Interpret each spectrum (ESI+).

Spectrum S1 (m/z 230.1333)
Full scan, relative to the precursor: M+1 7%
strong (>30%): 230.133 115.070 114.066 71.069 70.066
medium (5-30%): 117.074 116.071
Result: Likely CC1NC(=NCCCC(N)C(=O)O)N=C1O (C9H16N4O3, [M+H]+). Class: Carboxylic acids and derivatives. What was isolated is the M+1 isotope of that ion. Retention time: 658 s.

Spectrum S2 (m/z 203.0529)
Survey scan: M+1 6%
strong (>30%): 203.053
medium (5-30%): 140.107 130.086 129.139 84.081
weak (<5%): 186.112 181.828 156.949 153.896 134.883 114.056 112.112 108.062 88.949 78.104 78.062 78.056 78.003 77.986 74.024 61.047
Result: By mass alone: 74.024 C2H4NO2+. No confident formula. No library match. Retention time: 671 s.

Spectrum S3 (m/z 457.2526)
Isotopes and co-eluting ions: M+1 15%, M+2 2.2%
strong (>30%): 229.130 [C9H17N4O3+] 70.066 [C4H8N+]
medium (5-30%): 457.254 [precursor] 114.067 [C4H8N3O+ (*N=C1N=C(O)C(C)N1)]
weak (<5%): 116.071 [C5H10NO2+ (*CCCC(N)C(=O)O)]
Result: Likely CC1NC(=NCCCC(N)C(=O)O)N=C1O (C9H16N4O3, [2M+H]+). Another ion of the same compound would help confirm this. Retention time: 678 s.

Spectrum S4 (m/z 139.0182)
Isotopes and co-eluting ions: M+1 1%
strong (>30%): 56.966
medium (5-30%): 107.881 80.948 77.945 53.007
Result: Likely inorganic or metal-containing ion. Retention time: 686 s.

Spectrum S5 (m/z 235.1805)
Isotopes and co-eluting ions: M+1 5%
strong (>30%): 235.181 [precursor] 86.097 [C5H12N+]
medium (5-30%): 58.066 [C3H8N+]
Result: Likely formula C14H22N2O ([M+H]+, ion C14H23N2O+). Retention time: 698 s.

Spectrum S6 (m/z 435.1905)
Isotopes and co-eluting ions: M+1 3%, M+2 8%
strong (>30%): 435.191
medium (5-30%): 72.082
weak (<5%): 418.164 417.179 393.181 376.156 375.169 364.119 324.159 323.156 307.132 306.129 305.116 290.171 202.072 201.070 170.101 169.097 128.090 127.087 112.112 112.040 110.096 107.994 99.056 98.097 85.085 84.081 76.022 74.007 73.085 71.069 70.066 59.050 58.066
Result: Losses from the precursor: NH3 to 418.164, H2O to 417.179, C2H2O to 393.181, C2H4O2 to 375.169. Ranked ion formulas (unconfirmed): C17H31N4O7S+ (score 0.53, explains 86%). If right, neutral C17H30N4O7S, [M+H]+. Assuming C17H31N4O7S+: fragment formulas: 418.164 C17H28N3O7S+, 417.179 C17H29N4O6S+, 393.181 C15H29N4O6S+, 375.169 C15H27N4O5S+, 364.119 C13H22N3O7S+, 324.159 C12H26N3O5S+, 323.156 C11H23N4O7+, 307.132 C12H23N2O5S+, 305.116 C12H21N2O5S+, 290.171 C12H24N3O5+, 202.072 C8H12NO5+, 170.101 C9H16NS+, 169.097 C8H13N2O2+, 127.087 C6H11N2O+, 112.112 C7H14N+, 112.040 C5H6NO2+, 110.096 C7H12N+, 99.056 C4H7N2O+, 98.097 C6H12N+, 84.081 C5H10N+, 76.022 C2H6NS+, 74.007 C2H4NS+, 72.082 C4H10N+, 70.066 C4H8N+, 59.050 C3H7O+, 58.066 C3H8N+. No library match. Retention time: 709 s.

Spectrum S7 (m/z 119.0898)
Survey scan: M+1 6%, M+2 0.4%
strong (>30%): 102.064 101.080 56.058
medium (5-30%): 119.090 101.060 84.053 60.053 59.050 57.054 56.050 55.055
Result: Ion formula C5H12NO2+; adduct and structure open. What was isolated is the M+1 isotope of that ion. Retention time: 711 s.

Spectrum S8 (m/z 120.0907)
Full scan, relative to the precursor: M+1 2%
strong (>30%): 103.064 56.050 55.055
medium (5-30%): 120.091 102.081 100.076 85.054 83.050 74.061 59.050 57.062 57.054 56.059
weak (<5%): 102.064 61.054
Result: Losses from the precursor: NH3 to 103.064, H2O to 102.081. By mass alone: 74.061 C3H8NO+. No confident formula. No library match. Retention time: 719 s.

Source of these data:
Source: Homo sapiens
Instrument: Thermo Q Exactive HF hybrid Orbitrap
Preparation in this study: Stool polar metabolite extraction at 10 mg/mL; HILIC (SeQuant ZIC-pHILIC) LC-MS/MS on Thermo Q Exactive HF with data-dependent acquisition.
Study design: Global polar stool metabolomics in children at high risk of peanut allergy, comparing those who developed peanut allergy with those who stayed tolerant. Stool was sampled in infancy and again in mid-childhood from the same children.
Time: infancy
Material: feces
Clinical group: not peanut allergic (tolerant)
This injection: chromatography: HILIC; SeQuant ZIC-pHILIC (150 x 2.1 mm,5um)
Data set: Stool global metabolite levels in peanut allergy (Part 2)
